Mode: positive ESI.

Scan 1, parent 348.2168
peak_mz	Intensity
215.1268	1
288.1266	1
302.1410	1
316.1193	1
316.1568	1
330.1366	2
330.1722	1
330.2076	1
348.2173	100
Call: Best ion formula, uncertain: C20H30NO4+. This scan alone may not settle the call. It comes off at 3.6 min.

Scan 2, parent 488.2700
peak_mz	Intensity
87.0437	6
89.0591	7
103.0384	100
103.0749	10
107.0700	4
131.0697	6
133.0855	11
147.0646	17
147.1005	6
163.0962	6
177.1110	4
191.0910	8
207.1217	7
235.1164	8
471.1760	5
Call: Ion C20H42NO12+, likely [M+NH4]+ of C20H38O12; structure open. Likely class: Carboxylic acids and derivatives. It comes off at 3.6 min.
Annotated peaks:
  m/z 87.0437 C4H7O2+
  m/z 89.0591 C4H9O2+
  m/z 103.0384 C4H7O3+
  m/z 103.0749 C5H11O2+
  m/z 107.0700 C4H11O3+
  m/z 131.0697 C6H11O3+
  m/z 133.0855 C6H13O3+
  m/z 147.0646 C6H11O4+
  m/z 147.1005 C7H15O3+
  m/z 163.0962 C7H15O4+
  m/z 177.1110 C8H17O4+
  m/z 191.0910 C8H15O5+
  m/z 207.1217 C9H19O5+
  m/z 235.1164 C10H19O6+
Chance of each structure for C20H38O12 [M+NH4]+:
  CCOC(=O)COCCOCCOCCOCCOCCOCCOCCOCC(=O)O (in silico) (0.15)
  COC(=O)CCOCCOCCOCCOCCOCCOCCOCCOCC(=O)O (0.13)
  COC(=O)COCCOCCOCCOCCOCCOCCOCCOCC(=O)OC (0.04)
  CC(=O)OCCOCCOCCOCCOCCOCCOCCOCCOCC(=O)O (0.03)
  other (0.65)

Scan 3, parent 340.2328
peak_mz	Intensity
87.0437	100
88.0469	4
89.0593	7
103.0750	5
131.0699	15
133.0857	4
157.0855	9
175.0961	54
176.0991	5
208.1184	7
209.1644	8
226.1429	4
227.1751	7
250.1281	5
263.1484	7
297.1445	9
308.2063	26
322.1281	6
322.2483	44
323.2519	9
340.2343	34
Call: Best ion formula, uncertain: C15H34NO7+. This scan alone may not settle the call. It comes off at 3.6 min.
Annotated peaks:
  m/z 87.0437 C4H7O2+
  m/z 89.0593 C4H9O2+
  m/z 103.0750 C5H11O2+
  m/z 131.0699 C6H11O3+
  m/z 133.0857 C6H13O3+
  m/z 157.0855 C8H13O3+
  m/z 175.0961 C8H15O4+
  m/z 226.1429 C12H20NO3+
  m/z 263.1484 C12H23O6+ loss of C3H11NO
  m/z 308.2063 C14H30NO6+ loss of CH4O
  m/z 340.2343 precursor

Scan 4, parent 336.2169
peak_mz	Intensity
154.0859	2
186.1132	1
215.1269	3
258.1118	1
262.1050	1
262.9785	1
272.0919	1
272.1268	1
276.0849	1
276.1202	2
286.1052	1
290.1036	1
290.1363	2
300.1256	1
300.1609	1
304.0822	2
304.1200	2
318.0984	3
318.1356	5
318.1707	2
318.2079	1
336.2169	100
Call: Probably not a sample metabolite as such: calcium adduct ion, CaC13H34N3O4+. It comes off at 3.6 min.

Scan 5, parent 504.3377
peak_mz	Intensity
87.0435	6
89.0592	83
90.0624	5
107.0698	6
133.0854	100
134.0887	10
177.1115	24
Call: [M+NH4]+ of C22H46O11; best candidate, uncertain: CCOCCOCCOCCOCCOCCOCCOCCOCCOCCOCCO. Likely class: Organooxygen compounds. It comes off at 3.7 min.
Annotated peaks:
  m/z 87.0435 C4H7O2+
  m/z 89.0592 C4H9O2+
  m/z 107.0698 C4H11O3+
  m/z 133.0854 C6H13O3+
  m/z 177.1115 C8H17O4+
Chance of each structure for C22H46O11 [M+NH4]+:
  CCOCCOCCOCCOCCOCCOCCOCCOCCOCCOCCO (0.63)
  OCCOCCOCCOCCOCCCCOCCOCCOCCOCCOCCO (0.03)
  other (0.34)

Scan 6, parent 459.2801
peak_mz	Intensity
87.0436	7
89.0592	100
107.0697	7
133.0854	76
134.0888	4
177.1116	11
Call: [M+H]+ of C20H42O11, probably decaethylene glycol, OCCOCCOCCOCCOCCOCCOCCOCCOCCOCCO. Likely class: Organooxygen compounds. It comes off at 3.7 min.
Annotated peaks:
  m/z 87.0436 C4H7O2+
  m/z 89.0592 C4H9O2+ (*CCOCCO)
  m/z 107.0697 C4H11O3+ (*OCCOCCO)
  m/z 133.0854 C6H13O3+ (*CCOCCOCCO)
  m/z 177.1116 C8H17O4+ (*CCOCCOCCOCCO)
Chance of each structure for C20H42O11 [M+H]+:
  decaethylene glycol, OCCOCCOCCOCCOCCOCCOCCOCCOCCOCCO (0.72)
  other (0.28)

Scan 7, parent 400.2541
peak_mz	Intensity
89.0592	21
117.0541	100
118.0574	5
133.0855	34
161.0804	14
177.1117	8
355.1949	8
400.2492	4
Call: Ion C17H38NO9+, likely [M+NH4]+ of C17H34O9; structure open. Likely class: Carboxylic acids and derivatives. It comes off at 3.7 min.
Annotated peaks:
  m/z 89.0592 C4H9O2+
  m/z 117.0541 C5H9O3+
  m/z 133.0855 C6H13O3+
  m/z 161.0804 C7H13O4+
  m/z 177.1117 C8H17O4+
  m/z 355.1949 C15H31O9+ loss of C2H7N
  m/z 400.2492 precursor
Chance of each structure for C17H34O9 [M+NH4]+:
  CCOCCOCCOCCOCCOCCOCCOCC(=O)OC (0.50)
  CCOC(=O)CCOCCOCCOCCOCCOCCOCCO (0.14)
  other (0.36)

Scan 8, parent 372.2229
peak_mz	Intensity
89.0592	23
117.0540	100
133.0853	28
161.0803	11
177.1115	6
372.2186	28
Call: [M+NH4]+ of C15H30O9, probably COC(=O)COCCOCCOCCOCCOCCOCCO. Likely class: Carboxylic acids and derivatives. It comes off at 3.7 min.
Annotated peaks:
  m/z 89.0592 C4H9O2+ (*CCOCCO)
  m/z 117.0540 C5H9O3+
  m/z 133.0853 C6H13O3+ (*CCOCCOCCO)
  m/z 161.0803 C7H13O4+
  m/z 177.1115 C8H17O4+ (*CCOCCOCCOCCO)
  m/z 372.2186 precursor
Chance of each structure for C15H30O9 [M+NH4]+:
  COC(=O)COCCOCCOCCOCCOCCOCCO (0.73)
  O=C(O)CCOCCOCCOCCOCCOCCOCCO (0.05)
  other (0.22)

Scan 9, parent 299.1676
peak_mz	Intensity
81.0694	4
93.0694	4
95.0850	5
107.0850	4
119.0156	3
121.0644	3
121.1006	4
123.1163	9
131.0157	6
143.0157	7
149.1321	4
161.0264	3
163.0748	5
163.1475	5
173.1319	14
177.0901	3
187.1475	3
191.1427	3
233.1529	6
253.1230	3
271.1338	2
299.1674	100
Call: Best ion formula, uncertain: C16H27O3S+. It comes off at 3.8 min.
Annotated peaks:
  m/z 81.0694 C6H9+
  m/z 93.0694 C7H9+
  m/z 95.0850 C7H11+
  m/z 107.0850 C8H11+
  m/z 119.0156 C4H7O2S+
  m/z 121.0644 C8H9O+
  m/z 121.1006 C9H13+
  m/z 123.1163 C9H15+
  m/z 131.0157 C5H7O2S+
  m/z 143.0157 C6H7O2S+
  m/z 149.1321 C11H17+
  m/z 161.0264 C6H9O3S+
  m/z 163.0748 C10H11O2+
  m/z 163.1475 C12H19+
  m/z 173.1319 C13H17+
  m/z 177.0901 C11H13O2+
  m/z 187.1475 C14H19+
  m/z 191.1427 C13H19O+
  m/z 233.1529 C15H21O2+ loss of CH6OS
  m/z 299.1674 precursor

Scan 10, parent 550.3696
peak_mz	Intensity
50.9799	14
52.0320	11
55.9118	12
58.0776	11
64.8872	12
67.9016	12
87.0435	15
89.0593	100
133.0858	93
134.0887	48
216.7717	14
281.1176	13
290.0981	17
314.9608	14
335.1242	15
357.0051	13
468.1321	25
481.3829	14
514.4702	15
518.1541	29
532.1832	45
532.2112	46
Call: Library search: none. No formula scored well. Fragments with one fitting formula: 89.0593 C4H9O2+, 87.0435 C4H7O2+. Often a marker: 89.0593 (polyethylene glycol unit); isomers are possible. It comes off at 3.9 min.

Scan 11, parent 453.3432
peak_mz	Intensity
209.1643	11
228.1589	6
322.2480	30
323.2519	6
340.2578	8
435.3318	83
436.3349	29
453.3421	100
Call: [M+H]+ of C24H44N4O4; best candidate, uncertain: O=C1CCCCCNC(=O)CCCCCNC(=O)CCCCCNC(=O)CCCCCN1. Likely class: Lactams. It comes off at 3.9 min.
Annotated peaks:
  m/z 209.1643 C12H21N2O+
  m/z 228.1589 C12H22NO3+
  m/z 322.2480 C18H32N3O2+
  m/z 340.2578 C18H34N3O3+
  m/z 435.3318 C24H43N4O3+ loss of H2O
  m/z 453.3421 precursor
Chance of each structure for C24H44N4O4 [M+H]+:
  O=C1CCCCCNC(=O)CCCCCNC(=O)CCCCCNC(=O)CCCCCN1 (0.65)
  other (0.35)

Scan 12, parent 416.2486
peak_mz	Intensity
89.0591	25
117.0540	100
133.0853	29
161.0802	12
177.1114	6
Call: [M+NH4]+ of C17H34O10, probably COC(=O)COCCOCCOCCOCCOCCOCCOCCO. Likely class: Carboxylic acids and derivatives. It comes off at 3.9 min.
Annotated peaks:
  m/z 89.0591 C4H9O2+ (*CCOCCO)
  m/z 117.0540 C5H9O3+
  m/z 133.0853 C6H13O3+ (*CCOCCOCCO)
  m/z 161.0802 C7H13O4+
  m/z 177.1114 C8H17O4+ (*CCOCCOCCOCCO)
Chance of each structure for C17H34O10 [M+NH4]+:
  COC(=O)COCCOCCOCCOCCOCCOCCOCCO (0.70)
  O=C(O)CCOCCOCCOCCOCCOCCOCCOCCO (0.04)
  other (0.26)

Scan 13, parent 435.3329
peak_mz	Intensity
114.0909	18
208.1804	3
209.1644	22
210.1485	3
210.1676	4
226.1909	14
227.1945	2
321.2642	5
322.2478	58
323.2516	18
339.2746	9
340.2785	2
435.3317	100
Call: Best ion formula, uncertain: C24H43N4O3+. It comes off at 3.9 min.
Annotated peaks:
  m/z 114.0909 C6H12NO+
  m/z 208.1804 C12H22N3+
  m/z 209.1644 C12H21N2O+
  m/z 210.1485 C12H20NO2+
  m/z 226.1909 C12H24N3O+
  m/z 321.2642 C18H33N4O+
  m/z 322.2478 C18H32N3O2+
  m/z 339.2746 C18H35N4O2+ loss of C6H8O
  m/z 435.3317 precursor

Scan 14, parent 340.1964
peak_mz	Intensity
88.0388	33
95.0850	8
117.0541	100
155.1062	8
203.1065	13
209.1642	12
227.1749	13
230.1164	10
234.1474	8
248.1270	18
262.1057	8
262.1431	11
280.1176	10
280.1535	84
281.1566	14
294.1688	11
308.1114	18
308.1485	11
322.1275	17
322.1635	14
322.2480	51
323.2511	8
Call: Best ion formula, uncertain: C14H30NO8+. It comes off at 4.0 min.

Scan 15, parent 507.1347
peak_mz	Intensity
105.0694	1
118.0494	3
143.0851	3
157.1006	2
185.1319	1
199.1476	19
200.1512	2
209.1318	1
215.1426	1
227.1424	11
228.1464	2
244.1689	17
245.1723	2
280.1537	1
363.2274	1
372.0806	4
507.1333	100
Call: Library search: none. No formula scored well. Fragments with one fitting formula: 157.1006 C12H13+, 143.0851 C11H11+, 118.0494 C4H8NO3+. It comes off at 4.0 min.

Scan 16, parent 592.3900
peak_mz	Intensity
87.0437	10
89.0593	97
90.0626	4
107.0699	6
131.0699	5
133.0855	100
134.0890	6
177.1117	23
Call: Ion C26H58NO13+, likely [M+NH4]+ of C26H54O13; structure open. Likely class: Organooxygen compounds. It comes off at 4.0 min.
Annotated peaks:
  m/z 87.0437 C4H7O2+
  m/z 89.0593 C4H9O2+
  m/z 107.0699 C4H11O3+
  m/z 131.0699 C6H11O3+
  m/z 133.0855 C6H13O3+
  m/z 177.1117 C8H17O4+
Chance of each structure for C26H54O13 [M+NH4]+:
  CCOCCOCCOCCOCCOCCOCCOCCOCCOCCOCCOCCOCCO (0.43)
  OCCOCCOCCOCCOCCOCCCCOCCOCCOCCOCCOCCOCCO (0.05)
  other (0.52)

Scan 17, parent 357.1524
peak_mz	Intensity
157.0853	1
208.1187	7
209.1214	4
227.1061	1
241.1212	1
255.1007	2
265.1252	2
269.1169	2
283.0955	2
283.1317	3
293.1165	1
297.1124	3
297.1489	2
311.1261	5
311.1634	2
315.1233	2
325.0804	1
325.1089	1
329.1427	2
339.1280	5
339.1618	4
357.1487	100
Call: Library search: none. No formula scored well. Fragments with one fitting formula: 157.0853 C8H13O3+. It comes off at 4.1 min.

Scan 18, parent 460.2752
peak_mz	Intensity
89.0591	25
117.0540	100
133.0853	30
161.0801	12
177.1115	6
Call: [M+NH4]+ of C19H38O11, probably COC(=O)COCCOCCOCCOCCOCCOCCOCCOCCO. Likely class: Carboxylic acids and derivatives. It comes off at 4.1 min.
Annotated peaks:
  m/z 89.0591 C4H9O2+ (*CCOCCO)
  m/z 117.0540 C5H9O3+
  m/z 133.0853 C6H13O3+ (*CCOCCOCCO)
  m/z 161.0801 C7H13O4+
  m/z 177.1115 C8H17O4+ (*CCOCCOCCOCCO)
Chance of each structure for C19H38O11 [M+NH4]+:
  COC(=O)COCCOCCOCCOCCOCCOCCOCCOCCO (0.74)
  O=C(O)CCOCCOCCOCCOCCOCCOCCOCCOCCO (0.05)
  other (0.21)

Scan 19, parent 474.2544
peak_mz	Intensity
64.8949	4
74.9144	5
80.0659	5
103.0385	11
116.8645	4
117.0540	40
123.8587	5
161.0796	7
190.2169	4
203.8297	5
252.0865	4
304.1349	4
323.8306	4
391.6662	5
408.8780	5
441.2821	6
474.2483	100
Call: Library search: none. Tentative formulas, best first: C19H40NO12+ (30% of fragment height). Fragments with one fitting formula: 117.0540 C5H9O3+, 103.0385 C4H7O3+. It comes off at 4.2 min.

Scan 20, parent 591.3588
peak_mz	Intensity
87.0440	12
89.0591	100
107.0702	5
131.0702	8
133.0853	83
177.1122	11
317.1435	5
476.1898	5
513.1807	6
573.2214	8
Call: [M+H]+ of C26H54O14, probably HO-PEG13-OH, OCCOCCOCCOCCOCCOCCOCCOCCOCCOCCOCCOCCOCCO. Likely class: Organooxygen compounds. It comes off at 4.2 min.
Annotated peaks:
  m/z 87.0440 C4H7O2+
  m/z 89.0591 C4H9O2+ (*CCOCCO)
  m/z 107.0702 C4H11O3+ (*OCCOCCO)
  m/z 131.0702 C6H11O3+
  m/z 133.0853 C6H13O3+ (*CCOCCOCCO)
  m/z 177.1122 C8H17O4+ (*CCOCCOCCOCCO)
  m/z 317.1435 C11H25O10+
Chance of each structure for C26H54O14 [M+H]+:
  HO-PEG13-OH, OCCOCCOCCOCCOCCOCCOCCOCCOCCOCCOCCOCCOCCO (0.77)
  other (0.23)

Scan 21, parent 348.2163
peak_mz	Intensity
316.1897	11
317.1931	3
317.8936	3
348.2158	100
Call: Best ion formula, uncertain: C20H30NO4+. It comes off at 4.2 min.
Annotated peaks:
  m/z 316.1897 C19H26NO3+ loss of CH4O
  m/z 348.2158 precursor

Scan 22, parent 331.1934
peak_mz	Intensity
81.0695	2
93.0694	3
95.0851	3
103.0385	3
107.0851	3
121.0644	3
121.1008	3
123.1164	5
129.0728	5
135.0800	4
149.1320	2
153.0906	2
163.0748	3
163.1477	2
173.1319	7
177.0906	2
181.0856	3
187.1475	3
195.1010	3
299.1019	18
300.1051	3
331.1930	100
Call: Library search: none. No formula scored well. Fragments with one fitting formula: 173.1319 C13H17+, 163.1477 C12H19+, 153.0906 C9H13O2+, 149.1320 C11H17+, 123.1164 C9H15+, 121.1008 C9H13+, 121.0644 C8H9O+, 107.0851 C8H11+, 103.0385 C4H7O3+, 95.0851 C7H11+, 93.0694 C7H9+, 81.0695 C6H9+. It comes off at 4.2 min.

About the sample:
Source given for the study: environmental samples
Instrument: LTQ Orbitrap Elite
Material: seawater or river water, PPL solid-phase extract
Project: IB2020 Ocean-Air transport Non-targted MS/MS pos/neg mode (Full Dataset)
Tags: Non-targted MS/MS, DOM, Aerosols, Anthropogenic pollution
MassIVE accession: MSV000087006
